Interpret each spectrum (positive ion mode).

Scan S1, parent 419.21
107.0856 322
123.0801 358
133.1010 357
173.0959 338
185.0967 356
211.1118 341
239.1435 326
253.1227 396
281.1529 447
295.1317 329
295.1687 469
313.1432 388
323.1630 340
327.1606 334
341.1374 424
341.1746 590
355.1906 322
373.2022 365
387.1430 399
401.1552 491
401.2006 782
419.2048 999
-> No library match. No confident formula. Low-mass fragments fit 133.1010 C10H13+, 107.0856 C8H11+. Retention 456 s.

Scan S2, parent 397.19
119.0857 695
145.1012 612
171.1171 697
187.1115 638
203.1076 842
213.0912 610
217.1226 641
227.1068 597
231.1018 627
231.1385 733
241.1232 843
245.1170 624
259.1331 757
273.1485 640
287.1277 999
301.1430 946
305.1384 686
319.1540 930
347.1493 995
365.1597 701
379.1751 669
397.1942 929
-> Reads as calcium adduct ion (CaC16H36NO5Cl+). (p = 0.63). Retention 459 s.

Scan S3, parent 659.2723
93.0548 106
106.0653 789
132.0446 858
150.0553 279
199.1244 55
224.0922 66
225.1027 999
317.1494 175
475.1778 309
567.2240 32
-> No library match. No confident formula. Low-mass fragments fit 106.0653 C7H8N+, 93.0548 C3H9O3+. Retention 463 s.

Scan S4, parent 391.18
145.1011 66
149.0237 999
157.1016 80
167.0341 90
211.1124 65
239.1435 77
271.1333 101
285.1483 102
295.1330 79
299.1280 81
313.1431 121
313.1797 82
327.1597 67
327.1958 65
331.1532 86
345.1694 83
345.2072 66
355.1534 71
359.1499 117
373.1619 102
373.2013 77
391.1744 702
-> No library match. No confident formula. Low-mass fragments fit 145.1011 C11H13+. Retention 467 s.

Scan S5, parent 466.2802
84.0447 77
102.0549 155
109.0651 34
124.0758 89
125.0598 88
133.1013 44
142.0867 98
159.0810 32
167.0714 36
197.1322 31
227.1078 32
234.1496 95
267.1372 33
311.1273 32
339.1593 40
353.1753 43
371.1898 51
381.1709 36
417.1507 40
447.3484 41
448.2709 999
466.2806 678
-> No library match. No confident formula. Low-mass fragments fit 142.0867 C7H12NO2+, 102.0549 C4H8NO2+, 84.0447 C4H6NO+. Retention 471 s.

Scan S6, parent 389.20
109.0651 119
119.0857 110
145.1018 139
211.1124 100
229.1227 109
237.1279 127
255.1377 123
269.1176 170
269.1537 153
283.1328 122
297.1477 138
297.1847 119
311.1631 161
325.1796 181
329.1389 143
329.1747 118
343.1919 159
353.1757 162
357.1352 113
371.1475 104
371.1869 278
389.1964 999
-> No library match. No confident formula. Low-mass fragments fit 145.1018 C11H13+, 119.0857 C9H11+, 109.0651 C7H9O+. Retention 472 s.

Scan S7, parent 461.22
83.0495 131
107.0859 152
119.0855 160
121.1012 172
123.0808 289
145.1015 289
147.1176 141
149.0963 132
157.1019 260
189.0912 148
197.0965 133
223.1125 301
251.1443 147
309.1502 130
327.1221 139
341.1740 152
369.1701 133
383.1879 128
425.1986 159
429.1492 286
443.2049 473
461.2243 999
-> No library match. No confident formula. Low-mass fragments fit 147.1176 C11H15+, 145.1015 C11H13+, 123.0808 C8H11O+, 121.1012 C9H13+, 119.0855 C9H11+, 107.0859 C8H11+, 83.0495 C5H7O+. Retention 473 s.

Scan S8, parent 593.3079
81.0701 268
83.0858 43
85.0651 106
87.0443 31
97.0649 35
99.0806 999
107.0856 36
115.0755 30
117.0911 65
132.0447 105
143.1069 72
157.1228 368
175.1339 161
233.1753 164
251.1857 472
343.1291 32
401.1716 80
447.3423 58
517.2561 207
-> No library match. No confident formula. Low-mass fragments fit 157.1228 C9H17O2+, 143.1069 C8H15O2+, 85.0651 C5H9O+, 81.0701 C6H9+. Retention 474 s.

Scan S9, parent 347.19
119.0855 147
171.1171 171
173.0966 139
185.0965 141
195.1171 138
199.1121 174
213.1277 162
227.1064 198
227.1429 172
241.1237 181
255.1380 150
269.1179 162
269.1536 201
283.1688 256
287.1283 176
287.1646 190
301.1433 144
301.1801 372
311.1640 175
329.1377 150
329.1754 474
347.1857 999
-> Reads as calcium adduct ion (CaC16H34NO2Cl+). (p = 0.62). Retention 476 s.

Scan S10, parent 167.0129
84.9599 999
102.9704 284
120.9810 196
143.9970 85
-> Likely inorganic or metal-containing ion. (p = 0.80). Retention 478 s.

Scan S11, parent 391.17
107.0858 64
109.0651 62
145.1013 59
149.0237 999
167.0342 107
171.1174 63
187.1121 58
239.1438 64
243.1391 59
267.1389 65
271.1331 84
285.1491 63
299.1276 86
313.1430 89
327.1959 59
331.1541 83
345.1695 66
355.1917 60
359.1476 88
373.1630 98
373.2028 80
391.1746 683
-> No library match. No confident formula. Low-mass fragments fit 171.1174 C13H15+, 145.1013 C11H13+, 109.0651 C7H9O+, 107.0858 C8H11+. Retention 480 s.

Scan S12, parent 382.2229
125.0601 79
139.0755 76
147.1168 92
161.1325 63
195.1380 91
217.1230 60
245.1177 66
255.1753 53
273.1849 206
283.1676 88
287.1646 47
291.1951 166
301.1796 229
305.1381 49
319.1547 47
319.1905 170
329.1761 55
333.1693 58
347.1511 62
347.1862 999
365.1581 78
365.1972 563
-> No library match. No confident formula. Low-mass fragments fit 161.1325 C12H17+, 147.1168 C11H15+, 125.0601 C7H9O2+. Retention 482 s.

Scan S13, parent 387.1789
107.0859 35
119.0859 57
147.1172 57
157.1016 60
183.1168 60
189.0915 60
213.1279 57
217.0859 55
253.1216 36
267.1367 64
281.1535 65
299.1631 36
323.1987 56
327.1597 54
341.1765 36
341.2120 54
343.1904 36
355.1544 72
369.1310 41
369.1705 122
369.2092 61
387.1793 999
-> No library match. No confident formula. Low-mass fragments fit 147.1172 C11H15+, 119.0859 C9H11+, 107.0859 C8H11+. Retention 483 s.

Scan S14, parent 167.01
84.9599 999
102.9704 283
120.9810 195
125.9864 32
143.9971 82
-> Reads as calcium adduct ion (CaC3H8N2O2Na+). (p = 0.86). Retention 484 s.

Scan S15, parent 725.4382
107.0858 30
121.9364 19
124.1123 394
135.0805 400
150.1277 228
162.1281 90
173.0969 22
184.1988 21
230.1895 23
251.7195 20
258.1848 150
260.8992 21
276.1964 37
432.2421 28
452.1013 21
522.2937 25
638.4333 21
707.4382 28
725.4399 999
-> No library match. No confident formula. Low-mass fragments fit 162.1281 C11H16N+, 150.1277 C10H16N+, 124.1123 C8H14N+, 107.0858 C8H11+. Retention 487 s.

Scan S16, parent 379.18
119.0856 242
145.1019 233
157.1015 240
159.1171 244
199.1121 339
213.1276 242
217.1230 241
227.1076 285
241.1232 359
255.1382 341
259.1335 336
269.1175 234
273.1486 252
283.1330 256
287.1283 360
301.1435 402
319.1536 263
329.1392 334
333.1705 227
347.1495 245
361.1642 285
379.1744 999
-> Reads as calcium adduct ion (CaC16H34NO4Cl+). (p = 0.55). Retention 488 s.

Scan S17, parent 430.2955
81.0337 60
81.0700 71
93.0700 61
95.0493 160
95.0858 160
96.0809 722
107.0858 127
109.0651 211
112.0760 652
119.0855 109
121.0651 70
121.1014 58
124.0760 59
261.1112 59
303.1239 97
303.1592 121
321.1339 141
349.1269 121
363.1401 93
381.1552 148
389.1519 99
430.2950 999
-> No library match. No confident formula. Low-mass fragments fit 124.0760 C7H10NO+, 121.1014 C9H13+, 121.0651 C8H9O+, 119.0855 C9H11+, 112.0760 C6H10NO+, 109.0651 C7H9O+, 107.0858 C8H11+, 96.0809 C6H10N+, 95.0858 C7H11+, 93.0700 C7H9+, 81.0700 C6H9+, 81.0337 C5H5O+. Retention 491 s.

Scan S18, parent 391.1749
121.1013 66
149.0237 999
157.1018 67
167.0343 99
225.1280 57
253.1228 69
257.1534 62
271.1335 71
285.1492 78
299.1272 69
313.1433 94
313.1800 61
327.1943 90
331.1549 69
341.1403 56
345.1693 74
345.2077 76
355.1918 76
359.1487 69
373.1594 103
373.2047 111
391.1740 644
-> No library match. No confident formula. Low-mass fragments fit 121.1013 C9H13+. Retention 492 s.

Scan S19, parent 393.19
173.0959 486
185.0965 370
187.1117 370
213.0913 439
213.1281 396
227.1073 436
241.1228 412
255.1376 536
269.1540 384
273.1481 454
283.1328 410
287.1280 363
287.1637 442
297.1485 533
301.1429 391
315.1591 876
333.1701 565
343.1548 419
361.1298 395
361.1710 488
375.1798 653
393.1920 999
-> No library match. No confident formula. Retention 499 s.

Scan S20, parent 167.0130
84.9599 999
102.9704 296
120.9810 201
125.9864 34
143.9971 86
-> Likely inorganic or metal-containing ion. (p = 0.80). Retention 503 s.

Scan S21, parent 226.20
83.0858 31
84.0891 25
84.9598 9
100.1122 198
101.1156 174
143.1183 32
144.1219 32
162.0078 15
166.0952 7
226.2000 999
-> Likely Dicyclohexylurea, O=C(NC1CCCCC1)NC1CCCCC1 (C13H24N2O, [M+H]+). What was isolated is the M+1 isotope of that ion. (p = 0.89). Retention 505 s.

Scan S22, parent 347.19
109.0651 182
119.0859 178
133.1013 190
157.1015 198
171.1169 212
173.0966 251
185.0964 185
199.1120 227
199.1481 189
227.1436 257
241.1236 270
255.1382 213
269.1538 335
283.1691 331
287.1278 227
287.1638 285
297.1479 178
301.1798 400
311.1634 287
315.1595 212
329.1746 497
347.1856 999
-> Reads as calcium adduct ion (CaC16H34NO2Cl+). (p = 0.62). Retention 508 s.

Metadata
Source given for the study: environmental samples
Instrument: Q Exactive
Preparation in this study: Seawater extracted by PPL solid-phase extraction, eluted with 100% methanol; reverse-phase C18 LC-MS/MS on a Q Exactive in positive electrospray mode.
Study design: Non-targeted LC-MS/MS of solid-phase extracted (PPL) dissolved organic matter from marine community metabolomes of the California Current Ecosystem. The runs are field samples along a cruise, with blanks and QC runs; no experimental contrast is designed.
This injection: method: C18 reverse phase, positive ESI, Q Exactive; extract: PPL solid-phase extraction, methanol elution; material: seawater dissolved organic matter; latitude and longitude as deposited: 34.85 N, 121.48 W
Dataset: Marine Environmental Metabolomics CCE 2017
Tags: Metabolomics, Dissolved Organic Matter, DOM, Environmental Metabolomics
